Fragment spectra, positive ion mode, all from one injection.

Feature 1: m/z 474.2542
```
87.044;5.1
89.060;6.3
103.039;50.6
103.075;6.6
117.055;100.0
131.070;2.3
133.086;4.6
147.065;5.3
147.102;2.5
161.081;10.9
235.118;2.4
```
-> [M+NH4]+ of C19H36O12, probably COC(=O)COCCOCCOCCOCCOCCOCCOCCOCC(=O)O. Estimated probability 0.72. It comes off at 4.7 min.
Chance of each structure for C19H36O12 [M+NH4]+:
  COC(=O)COCCOCCOCCOCCOCCOCCOCCOCC(=O)O, p=0.72
  not listed, p=0.28
Peaks:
  m/z 87.044 C4H7O2+
  m/z 89.060 C4H9O2+
  m/z 103.039 C4H7O3+
  m/z 103.075 C5H11O2+
  m/z 117.055 C5H9O3+ (*CCOCC(=O)OC)
  m/z 133.086 C6H13O3+
  m/z 147.065 C6H11O4+
  m/z 161.081 C7H13O4+ (*CCOCCOCC(=O)OC)

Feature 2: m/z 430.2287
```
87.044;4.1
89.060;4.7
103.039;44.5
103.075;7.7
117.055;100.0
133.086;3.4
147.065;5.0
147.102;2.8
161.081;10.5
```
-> [M+NH4]+ of C17H32O11, probably COC(=O)COCCOCCOCCOCCOCCOCCOCC(=O)O. Estimated probability 0.74. It comes off at 4.5 min.
Chance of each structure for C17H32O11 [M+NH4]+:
  COC(=O)COCCOCCOCCOCCOCCOCCOCC(=O)O, p=0.74
  not listed, p=0.26
Peaks:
  m/z 87.044 C4H7O2+
  m/z 89.060 C4H9O2+
  m/z 103.039 C4H7O3+
  m/z 103.075 C5H11O2+
  m/z 117.055 C5H9O3+ (*CCOCC(=O)OC)
  m/z 147.065 C6H11O4+
  m/z 161.081 C7H13O4+ (*CCOCCOCC(=O)OC)

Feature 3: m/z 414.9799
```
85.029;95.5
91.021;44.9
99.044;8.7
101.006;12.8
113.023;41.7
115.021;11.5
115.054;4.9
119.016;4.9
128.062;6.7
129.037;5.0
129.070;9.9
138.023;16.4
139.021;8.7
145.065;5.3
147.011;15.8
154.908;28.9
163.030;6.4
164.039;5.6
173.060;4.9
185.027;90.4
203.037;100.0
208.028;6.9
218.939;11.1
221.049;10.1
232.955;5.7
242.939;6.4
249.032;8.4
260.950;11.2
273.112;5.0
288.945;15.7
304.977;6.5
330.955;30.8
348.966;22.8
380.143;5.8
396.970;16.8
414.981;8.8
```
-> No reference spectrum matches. No formula scored well. Mass differences fit H2O to 396.970. Low-mass fragments fit 129.070 C10H9+, 113.023 C5H5O3+, 99.044 C5H7O2+, 85.029 C4H5O2+. It comes off at 4.5 min.

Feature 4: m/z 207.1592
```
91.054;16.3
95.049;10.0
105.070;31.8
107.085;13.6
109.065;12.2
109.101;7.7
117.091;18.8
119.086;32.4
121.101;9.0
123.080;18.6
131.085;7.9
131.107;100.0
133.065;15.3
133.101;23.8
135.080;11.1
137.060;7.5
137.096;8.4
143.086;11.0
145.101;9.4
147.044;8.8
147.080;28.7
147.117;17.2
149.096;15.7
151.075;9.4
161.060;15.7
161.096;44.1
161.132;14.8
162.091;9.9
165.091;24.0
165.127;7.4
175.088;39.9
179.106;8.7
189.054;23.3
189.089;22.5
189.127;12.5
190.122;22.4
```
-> Ion C10H23O4+, likely [M+H]+ of C10H22O4; structure open. It comes off at 4.7 min.

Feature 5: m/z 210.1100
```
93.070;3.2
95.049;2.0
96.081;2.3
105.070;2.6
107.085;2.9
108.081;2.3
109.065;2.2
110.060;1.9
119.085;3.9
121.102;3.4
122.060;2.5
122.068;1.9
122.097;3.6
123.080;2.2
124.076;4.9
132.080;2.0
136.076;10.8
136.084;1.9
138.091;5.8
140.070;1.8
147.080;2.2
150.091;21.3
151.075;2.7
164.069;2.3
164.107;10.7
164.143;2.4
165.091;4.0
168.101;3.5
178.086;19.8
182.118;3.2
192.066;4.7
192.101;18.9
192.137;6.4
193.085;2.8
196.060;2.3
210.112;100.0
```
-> Ion C9H17NNaO3+, likely [M+Na]+ of C9H17NO3; structure open. Class: Fatty Acyls. This ion alone may not settle the call. Estimated probability 0.82. It comes off at 4.6 min.
Peaks:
  m/z 93.070 C7H9+
  m/z 95.049 C6H7O+
  m/z 96.081 C6H10N+
  m/z 105.070 C8H9+
  m/z 107.085 C8H11+
  m/z 108.081 C7H10N+
  m/z 109.065 C7H9O+
  m/z 110.060 C6H8NO+
  m/z 119.085 C9H11+
  m/z 121.102 C9H13+
  m/z 122.060 C7H8NO+
  m/z 122.097 C8H12N+
  m/z 124.076 C7H10NO+
  m/z 132.080 C9H10N+
  m/z 136.076 C8H10NO+
  m/z 138.091 C8H12NO+
  m/z 140.070 C7H10NO2+
  m/z 150.091 C9H12NO+
  m/z 151.075 C9H11O2+
  m/z 168.101 C9H14NO2+
  m/z 210.112 C9H17NNaO3+ (precursor)

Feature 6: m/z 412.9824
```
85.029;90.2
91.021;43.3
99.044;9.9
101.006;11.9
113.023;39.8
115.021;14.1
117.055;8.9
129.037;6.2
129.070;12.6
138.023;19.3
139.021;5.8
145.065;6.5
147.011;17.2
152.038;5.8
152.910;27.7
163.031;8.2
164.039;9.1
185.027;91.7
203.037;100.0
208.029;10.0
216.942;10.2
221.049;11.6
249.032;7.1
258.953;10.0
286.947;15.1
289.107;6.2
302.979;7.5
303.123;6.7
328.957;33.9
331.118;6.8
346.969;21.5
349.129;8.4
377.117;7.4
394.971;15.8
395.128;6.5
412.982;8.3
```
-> Likely metal adduct ion. Estimated probability 0.55. It comes off at 4.5 min.

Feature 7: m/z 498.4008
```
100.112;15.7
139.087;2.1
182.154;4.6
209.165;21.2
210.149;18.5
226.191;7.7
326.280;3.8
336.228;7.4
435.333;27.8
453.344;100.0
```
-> Best ion formula, uncertain: C25H56NO8+. The call may need more than this one scan. Estimated probability 0.62. It comes off at 4.7 min.
Chance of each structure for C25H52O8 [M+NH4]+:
  CCCCCCCCCCCOCCOCCOCCOCCOCCOCCOCCO, p=0.35
  not listed, p=0.65
Peaks:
  m/z 182.154 C11H20NO+
  m/z 210.149 C12H20NO2+
  m/z 435.333 C23H47O7+
  m/z 453.344 C23H49O8+

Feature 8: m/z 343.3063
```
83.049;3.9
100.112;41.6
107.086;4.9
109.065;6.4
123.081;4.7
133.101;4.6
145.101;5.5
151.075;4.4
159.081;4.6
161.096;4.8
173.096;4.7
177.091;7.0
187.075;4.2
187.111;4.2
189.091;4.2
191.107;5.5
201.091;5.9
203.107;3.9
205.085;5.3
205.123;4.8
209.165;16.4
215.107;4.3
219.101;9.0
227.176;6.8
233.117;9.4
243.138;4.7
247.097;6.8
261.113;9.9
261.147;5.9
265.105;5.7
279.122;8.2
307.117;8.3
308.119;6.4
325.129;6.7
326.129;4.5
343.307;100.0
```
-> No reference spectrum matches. No formula scored well. Low-mass fragments fit 133.101 C10H13+, 109.065 C7H9O+, 107.086 C8H11+, 100.112 C6H14N+, 83.049 C5H7O+. It comes off at 4.7 min.

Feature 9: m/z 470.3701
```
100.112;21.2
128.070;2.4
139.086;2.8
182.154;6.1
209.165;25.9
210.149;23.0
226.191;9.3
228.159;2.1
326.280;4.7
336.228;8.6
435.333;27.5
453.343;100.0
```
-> [M+NH4]+ of C24H44N4O4; best candidate, uncertain: O=C1CCCCC(=O)NCCCCCCNC(=O)CCCCC(=O)NCCCCCCN1. Estimated probability 0.68. It comes off at 4.7 min.
Chance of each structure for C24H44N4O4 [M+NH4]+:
  O=C1CCCCC(=O)NCCCCCCNC(=O)CCCCC(=O)NCCCCCCN1, p=0.68
  not listed, p=0.32
Peaks:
  m/z 100.112 C6H14N+
  m/z 182.154 C11H20NO+
  m/z 209.165 C12H21N2O+
  m/z 210.149 C12H20NO2+
  m/z 226.191 C12H24N3O+
  m/z 326.280 C18H36N3O2+
  m/z 435.333 C24H43N4O3+
  m/z 453.343 C24H45N4O4+

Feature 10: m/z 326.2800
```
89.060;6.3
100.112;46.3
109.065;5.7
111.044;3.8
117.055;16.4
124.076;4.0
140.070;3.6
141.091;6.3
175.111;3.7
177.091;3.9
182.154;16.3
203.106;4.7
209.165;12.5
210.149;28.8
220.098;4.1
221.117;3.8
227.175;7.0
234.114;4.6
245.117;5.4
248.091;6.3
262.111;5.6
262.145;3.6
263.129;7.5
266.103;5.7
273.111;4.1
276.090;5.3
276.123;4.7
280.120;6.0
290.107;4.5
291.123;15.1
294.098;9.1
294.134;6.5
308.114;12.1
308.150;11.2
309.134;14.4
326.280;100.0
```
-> The ion is C18H36N3O2+. This scan alone may not settle the call. It comes off at 4.7 min.

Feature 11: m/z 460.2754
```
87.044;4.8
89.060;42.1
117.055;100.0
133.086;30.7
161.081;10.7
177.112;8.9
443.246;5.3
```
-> [M+NH4]+ of C19H38O11, probably COC(=O)COCCOCCOCCOCCOCCOCCOCCOCCO. Estimated probability 0.74. It comes off at 4.6 min.
Chance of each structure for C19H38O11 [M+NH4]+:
  COC(=O)COCCOCCOCCOCCOCCOCCOCCOCCO, p=0.74
  O=C(O)CCOCCOCCOCCOCCOCCOCCOCCOCCO, p=0.05
  not listed, p=0.21
Peaks:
  m/z 87.044 C4H7O2+
  m/z 89.060 C4H9O2+ (*CCOCCO)
  m/z 117.055 C5H9O3+
  m/z 133.086 C6H13O3+ (*CCOCCOCCO)
  m/z 161.081 C7H13O4+
  m/z 177.112 C8H17O4+ (*CCOCCOCCOCCO)

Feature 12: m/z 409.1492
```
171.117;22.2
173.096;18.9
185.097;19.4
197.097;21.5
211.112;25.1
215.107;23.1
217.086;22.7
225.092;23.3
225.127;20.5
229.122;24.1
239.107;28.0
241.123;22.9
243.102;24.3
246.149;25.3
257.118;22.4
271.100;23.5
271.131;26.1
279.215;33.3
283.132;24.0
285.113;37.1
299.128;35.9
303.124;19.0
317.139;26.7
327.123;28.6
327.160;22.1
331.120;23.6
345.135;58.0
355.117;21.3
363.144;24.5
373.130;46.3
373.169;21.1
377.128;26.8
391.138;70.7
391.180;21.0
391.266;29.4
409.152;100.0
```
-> Ion C20H25O9+, likely [M+H]+ of C20H24O9; structure open. Estimated probability 0.88. It comes off at 4.4 min.
Peaks:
  m/z 171.117 C13H15+
  m/z 173.096 C12H13O+
  m/z 185.097 C13H13O+
  m/z 197.097 C14H13O+
  m/z 211.112 C15H15O+
  m/z 215.107 C14H15O2+
  m/z 217.086 C13H13O3+
  m/z 225.092 C15H13O2+
  m/z 225.127 C16H17O+
  m/z 229.122 C15H17O2+
  m/z 239.107 C16H15O2+
  m/z 241.123 C16H17O2+
  m/z 243.102 C15H15O3+
  m/z 257.118 C16H17O3+
  m/z 283.132 C18H19O3+
  m/z 285.113 C17H17O4+
  m/z 299.128 C18H19O4+
  m/z 317.139 C18H21O5+
  m/z 327.123 C19H19O5+
  m/z 355.117 C20H19O6+
  m/z 363.144 C19H23O7+
  m/z 391.138 C20H23O8+
  m/z 409.152 C20H25O9+ (precursor)

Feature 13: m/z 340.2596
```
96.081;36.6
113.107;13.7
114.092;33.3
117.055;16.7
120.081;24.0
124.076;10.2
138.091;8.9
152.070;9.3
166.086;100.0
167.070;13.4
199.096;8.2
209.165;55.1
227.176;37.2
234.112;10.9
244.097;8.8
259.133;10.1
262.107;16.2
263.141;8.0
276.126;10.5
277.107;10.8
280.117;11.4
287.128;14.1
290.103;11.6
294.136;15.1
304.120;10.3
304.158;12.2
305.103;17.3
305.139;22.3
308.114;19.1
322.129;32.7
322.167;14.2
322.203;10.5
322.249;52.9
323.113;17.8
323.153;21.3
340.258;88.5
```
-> Best ion formula, uncertain: C18H34N3O3+. Estimated probability 0.57. It comes off at 4.4 min.
Peaks:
  m/z 96.081 C6H10N+
  m/z 113.107 C6H13N2+
  m/z 114.092 C6H12NO+
  m/z 117.055 C5H9O3+
  m/z 120.081 C8H10N+
  m/z 124.076 C7H10NO+
  m/z 138.091 C8H12NO+
  m/z 152.070 C8H10NO2+
  m/z 166.086 C9H12NO2+
  m/z 167.070 C9H11O3+
  m/z 209.165 C12H21N2O+
  m/z 227.176 C12H23N2O2+
  m/z 322.249 C18H32N3O2+
  m/z 340.258 C18H34N3O3+ (precursor)

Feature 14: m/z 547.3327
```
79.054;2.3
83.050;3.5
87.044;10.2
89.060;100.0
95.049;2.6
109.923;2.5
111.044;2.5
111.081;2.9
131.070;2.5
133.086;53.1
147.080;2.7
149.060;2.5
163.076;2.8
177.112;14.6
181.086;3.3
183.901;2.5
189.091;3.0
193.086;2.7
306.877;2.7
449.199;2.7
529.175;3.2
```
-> [M+H]+ of C24H50O13, probably dodecaethylene glycol, OCCOCCOCCOCCOCCOCCOCCOCCOCCOCCOCCOCCO. Class: Organooxygen compounds. Estimated probability 0.82. It comes off at 4.5 min.
Chance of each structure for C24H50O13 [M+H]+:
  dodecaethylene glycol, OCCOCCOCCOCCOCCOCCOCCOCCOCCOCCOCCOCCO, p=0.82
  not listed, p=0.18
Peaks:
  m/z 87.044 C4H7O2+
  m/z 89.060 C4H9O2+ (*CCOCCO)
  m/z 133.086 C6H13O3+ (*CCOCCOCCO)
  m/z 177.112 C8H17O4+ (*CCOCCOCCOCCO)

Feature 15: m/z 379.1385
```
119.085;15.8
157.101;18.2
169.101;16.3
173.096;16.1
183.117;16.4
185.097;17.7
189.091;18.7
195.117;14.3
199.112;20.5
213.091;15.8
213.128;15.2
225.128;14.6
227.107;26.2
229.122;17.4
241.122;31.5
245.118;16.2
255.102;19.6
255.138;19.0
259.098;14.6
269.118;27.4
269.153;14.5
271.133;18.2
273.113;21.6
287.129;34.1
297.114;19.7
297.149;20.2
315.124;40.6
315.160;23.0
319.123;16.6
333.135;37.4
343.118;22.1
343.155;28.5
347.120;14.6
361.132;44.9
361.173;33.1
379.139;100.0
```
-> The ion is C19H23O8+. Estimated probability 0.98. It comes off at 4.4 min.
Peaks:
  m/z 119.085 C9H11+
  m/z 157.101 C12H13+
  m/z 169.101 C13H13+
  m/z 173.096 C12H13O+
  m/z 183.117 C14H15+
  m/z 185.097 C13H13O+
  m/z 189.091 C12H13O2+
  m/z 195.117 C15H15+
  m/z 199.112 C14H15O+
  m/z 213.091 C14H13O2+
  m/z 213.128 C15H17O+
  m/z 225.128 C16H17O+
  m/z 227.107 C15H15O2+
  m/z 229.122 C15H17O2+
  m/z 241.122 C16H17O2+
  m/z 245.118 C15H17O3+
  m/z 255.102 C16H15O3+
  m/z 255.138 C17H19O2+
  m/z 259.098 C15H15O4+
  m/z 269.118 C17H17O3+
  m/z 271.133 C17H19O3+
  m/z 273.113 C16H17O4+
  m/z 287.129 C17H19O4+
  m/z 343.118 C19H19O6+
  m/z 379.139 C19H23O8+ (precursor)

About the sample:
Source given for the study: environmental samples
MS platform: Q Exactive
Run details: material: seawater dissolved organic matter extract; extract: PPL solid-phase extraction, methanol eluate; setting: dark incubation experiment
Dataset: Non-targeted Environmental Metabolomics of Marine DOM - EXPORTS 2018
